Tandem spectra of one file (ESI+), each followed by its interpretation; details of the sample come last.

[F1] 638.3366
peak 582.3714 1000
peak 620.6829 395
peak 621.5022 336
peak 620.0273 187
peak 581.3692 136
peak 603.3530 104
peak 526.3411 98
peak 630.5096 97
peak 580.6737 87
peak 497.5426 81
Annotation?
Best ion formula, uncertain: C33H54NO7P2+. Another ion of the same compound would help confirm this. Some main peaks are unassigned, so the spectrum may be mixed. Eluted at 2507 s.

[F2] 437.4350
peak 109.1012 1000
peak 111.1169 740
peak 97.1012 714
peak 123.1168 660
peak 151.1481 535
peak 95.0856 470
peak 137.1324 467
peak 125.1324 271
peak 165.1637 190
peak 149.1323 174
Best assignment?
C29H57O2+; most likely C29H56O2 as [M+H]+. No structure assigned. (p = 0.86). Eluted at 2512 s.
Peaks:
  165.1637: C12H21+
  151.1481: C11H19+
  149.1323: C11H17+
  137.1324: C10H17+
  125.1324: C9H17+
  123.1168: C9H15+
  111.1169: C8H15+
  109.1012: C8H13+
  97.1012: C7H13+
  95.0856: C7H11+

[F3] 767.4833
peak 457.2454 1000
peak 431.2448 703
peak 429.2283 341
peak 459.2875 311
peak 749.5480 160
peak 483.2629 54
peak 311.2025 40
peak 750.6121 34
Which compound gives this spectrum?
Best ion formula, uncertain: C40H73NaO10P+. This scan alone may not settle the call. Eluted at 2520 s.

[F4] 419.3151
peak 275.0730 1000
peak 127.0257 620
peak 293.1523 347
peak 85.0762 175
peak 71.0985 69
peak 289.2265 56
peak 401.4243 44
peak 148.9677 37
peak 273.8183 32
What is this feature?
Best ion formula, uncertain: C26H43O4+. This scan alone may not settle the call. Some main peaks are unassigned, so the spectrum may be mixed. Eluted at 2524 s.

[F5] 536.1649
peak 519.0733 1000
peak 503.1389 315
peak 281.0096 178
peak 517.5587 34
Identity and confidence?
Likely siloxane background ion. This scan alone may not settle the call. (p = 0.93). Eluted at 2527 s.

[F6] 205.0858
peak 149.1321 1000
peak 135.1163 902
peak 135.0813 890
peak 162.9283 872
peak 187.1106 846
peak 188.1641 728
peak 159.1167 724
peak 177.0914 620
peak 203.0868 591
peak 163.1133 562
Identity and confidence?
Best ion formula, uncertain: C12H13O3+. This scan alone may not settle the call. Eluted at 2543 s.

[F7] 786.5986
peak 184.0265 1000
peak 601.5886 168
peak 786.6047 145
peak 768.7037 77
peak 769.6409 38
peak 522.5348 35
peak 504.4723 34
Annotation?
Best ion formula, uncertain: C44H85NO8P+. Some main peaks are unassigned, so the spectrum may be mixed. Eluted at 2545 s.

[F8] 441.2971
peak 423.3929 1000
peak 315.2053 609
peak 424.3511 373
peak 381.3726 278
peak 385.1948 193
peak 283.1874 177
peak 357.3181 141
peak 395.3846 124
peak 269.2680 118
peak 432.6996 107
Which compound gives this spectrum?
Composition C26H42NaO4+; not identified further. This scan alone may not settle the call. Eluted at 2557 s.

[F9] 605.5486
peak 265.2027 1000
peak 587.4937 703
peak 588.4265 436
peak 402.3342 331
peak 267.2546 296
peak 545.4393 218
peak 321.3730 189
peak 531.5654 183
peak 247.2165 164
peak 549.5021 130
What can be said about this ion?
Composition C39H73O4+; not identified further. This scan alone may not settle the call. Eluted at 2561 s.

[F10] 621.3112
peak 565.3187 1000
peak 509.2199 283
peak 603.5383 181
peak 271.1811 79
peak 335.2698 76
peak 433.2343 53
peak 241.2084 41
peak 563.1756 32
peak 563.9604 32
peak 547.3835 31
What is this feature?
C33H51O7P2+; most likely C33H50O7P2 as [M+H]+. No structure assigned. This scan alone may not settle the call. (p = 0.89). Eluted at 2566 s.
Structure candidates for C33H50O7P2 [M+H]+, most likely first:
  0.29 CC(C)(C)c1ccc(OP2OCC3(CO2)COP(=O)(Oc2ccc(C(C)(C)C)cc2C(C)(C)C)OC3)c(C(C)(C)C)c1
  0.03 CC(C)(C)c1ccc(OP2(=O)OCC3(CO2)COP(=O)(c2ccc(C(C)(C)C)cc2C(C)(C)C)OC3)c(C(C)(C)C)c1 (in silico)
  0.68 other
Peaks:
  565.3187: C31H51O5P2+ (C2O2 lost)
  509.2199: C26H39O6P2+ (C7H12O lost)
  335.2698: C18H40O3P+

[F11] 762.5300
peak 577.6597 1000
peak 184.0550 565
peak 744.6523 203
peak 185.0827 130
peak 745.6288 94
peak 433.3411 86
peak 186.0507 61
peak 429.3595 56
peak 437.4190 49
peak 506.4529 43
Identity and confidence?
Best ion formula, uncertain: C40H77NO10P+. This scan alone may not settle the call. Some main peaks are unassigned, so the spectrum may be mixed. Eluted at 2569 s.

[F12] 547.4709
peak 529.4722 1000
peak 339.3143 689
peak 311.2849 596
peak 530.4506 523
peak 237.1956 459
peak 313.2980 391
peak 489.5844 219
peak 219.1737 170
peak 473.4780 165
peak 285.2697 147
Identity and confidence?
Composition C35H63O4+; not identified further. This scan alone may not settle the call. Some main peaks are unassigned, so the spectrum may be mixed. Eluted at 2571 s.

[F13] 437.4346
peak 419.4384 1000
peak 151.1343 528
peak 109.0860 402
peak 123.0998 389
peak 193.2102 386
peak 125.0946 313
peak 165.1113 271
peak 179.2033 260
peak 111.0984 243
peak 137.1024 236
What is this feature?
Composition C29H57O2+; not identified further. This scan alone may not settle the call. Some main peaks are unassigned, so the spectrum may be mixed. Eluted at 2575 s.

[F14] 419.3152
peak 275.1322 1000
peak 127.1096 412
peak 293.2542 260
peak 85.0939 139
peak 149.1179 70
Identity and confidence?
C26H43O4+; most likely C26H42O4 as [M+H]+. No structure assigned. Some main peaks are unassigned, so the spectrum may be mixed. Eluted at 2588 s.

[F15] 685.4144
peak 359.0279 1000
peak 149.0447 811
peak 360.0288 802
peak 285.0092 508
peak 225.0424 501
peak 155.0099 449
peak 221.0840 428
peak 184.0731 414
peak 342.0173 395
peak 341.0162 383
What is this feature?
Unknown. Eluted at 2597 s.

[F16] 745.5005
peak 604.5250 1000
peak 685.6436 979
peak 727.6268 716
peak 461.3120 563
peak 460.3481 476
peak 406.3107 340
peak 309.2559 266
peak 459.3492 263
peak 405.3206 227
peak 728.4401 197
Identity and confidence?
Best ion formula, uncertain: C40H74O10P+. Eluted at 2600 s.

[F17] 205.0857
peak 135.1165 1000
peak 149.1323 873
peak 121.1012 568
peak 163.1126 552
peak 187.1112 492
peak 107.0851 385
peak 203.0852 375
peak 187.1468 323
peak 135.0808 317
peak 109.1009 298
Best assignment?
Best ion formula, uncertain: C12H13O3+. This spectrum alone may not be enough to confirm it. Eluted at 2609 s.

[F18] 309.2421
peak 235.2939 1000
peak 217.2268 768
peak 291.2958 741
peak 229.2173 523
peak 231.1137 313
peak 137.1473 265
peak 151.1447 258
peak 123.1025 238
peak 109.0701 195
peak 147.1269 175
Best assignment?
Best ion formula, uncertain: C19H33O3+. This scan alone may not settle the call. Some main peaks are unassigned, so the spectrum may be mixed. Eluted at 2615 s.

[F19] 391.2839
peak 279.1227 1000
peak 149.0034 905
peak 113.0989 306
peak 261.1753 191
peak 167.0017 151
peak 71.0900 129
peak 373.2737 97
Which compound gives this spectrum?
Best ion formula, uncertain: C24H39O4+. Some main peaks are unassigned, so the spectrum may be mixed. Eluted at 2617 s.

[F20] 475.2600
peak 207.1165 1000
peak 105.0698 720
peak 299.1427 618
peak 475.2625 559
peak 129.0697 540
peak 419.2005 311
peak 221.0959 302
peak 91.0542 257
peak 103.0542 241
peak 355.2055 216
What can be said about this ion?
Candidate ion formulas, none certain: C34H35O2+ (score 0.13, explains 98%). Fragments with one fitting formula: 129.0697 C10H9+, 105.0698 C8H9+, 103.0542 C8H7+, 91.0542 C7H7+. Commonly read as 91.0542 (benzyl or tropylium), though other structures fit. Eluted at 2627 s.

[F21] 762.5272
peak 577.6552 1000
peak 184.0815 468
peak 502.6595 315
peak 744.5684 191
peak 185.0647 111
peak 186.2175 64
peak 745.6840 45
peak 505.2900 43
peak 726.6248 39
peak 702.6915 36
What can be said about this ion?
Best ion formula, uncertain: C40H77NO10P+. Some main peaks are unassigned, so the spectrum may be mixed. Eluted at 2633 s.

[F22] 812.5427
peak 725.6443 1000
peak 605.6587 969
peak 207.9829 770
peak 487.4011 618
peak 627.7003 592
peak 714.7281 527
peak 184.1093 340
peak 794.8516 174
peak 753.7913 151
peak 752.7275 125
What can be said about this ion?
Best ion formula, uncertain: C44H79NO10P+. Some main peaks are unassigned, so the spectrum may be mixed. Eluted at 2638 s.

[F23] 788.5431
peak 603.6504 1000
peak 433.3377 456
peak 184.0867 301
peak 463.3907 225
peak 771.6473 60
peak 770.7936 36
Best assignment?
Best ion formula, uncertain: C42H79NO10P+. Some main peaks are unassigned, so the spectrum may be mixed. Eluted at 2643 s.

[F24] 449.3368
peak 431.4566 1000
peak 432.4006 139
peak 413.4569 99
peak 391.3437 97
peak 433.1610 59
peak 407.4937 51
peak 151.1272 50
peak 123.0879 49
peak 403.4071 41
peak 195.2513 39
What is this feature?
Best ion formula, uncertain: C26H45N2O4+. This scan alone may not settle the call. Eluted at 2651 s.

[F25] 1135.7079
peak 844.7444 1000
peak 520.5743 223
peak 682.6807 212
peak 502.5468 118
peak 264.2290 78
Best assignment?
Best ion formula, uncertain: C57H103N2O20+. This scan alone may not settle the call. Eluted at 2652 s.

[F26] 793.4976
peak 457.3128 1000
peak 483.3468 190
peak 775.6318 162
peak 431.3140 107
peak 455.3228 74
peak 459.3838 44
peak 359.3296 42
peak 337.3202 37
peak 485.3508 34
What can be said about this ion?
Best ion formula, uncertain: C42H75NaO10P+. Another ion of the same compound would help confirm this. (p = 0.55). Eluted at 2659 s.
Peaks:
  459.3838: C30H51O3+
  457.3128: C23H46NaO7+

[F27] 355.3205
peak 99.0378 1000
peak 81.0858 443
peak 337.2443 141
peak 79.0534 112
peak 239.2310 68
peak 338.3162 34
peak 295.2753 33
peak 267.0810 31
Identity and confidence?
Composition C22H43O3+; not identified further. This scan alone may not settle the call. Some main peaks are unassigned, so the spectrum may be mixed. Eluted at 2663 s.

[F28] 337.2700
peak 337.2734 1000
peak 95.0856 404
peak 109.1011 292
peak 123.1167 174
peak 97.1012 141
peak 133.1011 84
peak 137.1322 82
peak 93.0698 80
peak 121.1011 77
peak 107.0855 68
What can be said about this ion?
Fragments with one fitting formula: 137.1322 C10H17+, 133.1011 C10H13+, 123.1167 C9H15+, 121.1011 C9H13+, 109.1011 C8H13+, 107.0855 C8H11+, 97.1012 C7H13+, 95.0856 C7H11+, 93.0698 C7H9+. Eluted at 2665 s.

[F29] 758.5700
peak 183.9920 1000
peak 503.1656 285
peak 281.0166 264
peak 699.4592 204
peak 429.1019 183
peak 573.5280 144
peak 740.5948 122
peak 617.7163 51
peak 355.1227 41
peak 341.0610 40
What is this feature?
A weak lead: PC 34:2, C42H80NO8P, [M+H]+. (p = 0.56). Eluted at 2674 s.
Peaks:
  573.5280: C41H67N+•
  183.9920: C7H5O4P+•

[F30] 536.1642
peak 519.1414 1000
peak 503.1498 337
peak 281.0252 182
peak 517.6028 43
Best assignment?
Likely siloxane background ion. This scan alone may not settle the call. (p = 0.93). Eluted at 2680 s.

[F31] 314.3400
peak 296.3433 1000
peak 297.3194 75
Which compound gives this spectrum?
Best ion formula, uncertain: C20H44NO+. This scan alone may not settle the call. Eluted at 2680 s.

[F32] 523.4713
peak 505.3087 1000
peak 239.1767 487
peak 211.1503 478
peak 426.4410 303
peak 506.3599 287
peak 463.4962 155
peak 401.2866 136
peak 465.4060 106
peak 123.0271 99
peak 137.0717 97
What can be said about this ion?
Composition C33H63O4+; not identified further. This scan alone may not settle the call. Eluted at 2684 s.

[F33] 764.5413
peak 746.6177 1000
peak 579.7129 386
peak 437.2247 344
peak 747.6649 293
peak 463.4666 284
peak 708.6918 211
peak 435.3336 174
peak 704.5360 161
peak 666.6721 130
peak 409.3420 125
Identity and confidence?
Best ion formula, uncertain: C40H79NO10P+. Eluted at 2685 s.

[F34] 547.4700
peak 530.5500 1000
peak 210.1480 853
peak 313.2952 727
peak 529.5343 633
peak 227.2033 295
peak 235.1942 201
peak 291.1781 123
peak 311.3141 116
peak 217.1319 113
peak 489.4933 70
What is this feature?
Composition C35H63O4+; not identified further. This scan alone may not settle the call. Some main peaks are unassigned, so the spectrum may be mixed. Eluted at 2687 s.

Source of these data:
Source: Homo sapiens
Acquired on: LTQ Orbitrap Velos
Material: primary human airway epithelial cells
Treatment: icMERS-CoV infection
Extract: MPLEx chloroform/methanol, lipid phase
Time: 12 h
Method: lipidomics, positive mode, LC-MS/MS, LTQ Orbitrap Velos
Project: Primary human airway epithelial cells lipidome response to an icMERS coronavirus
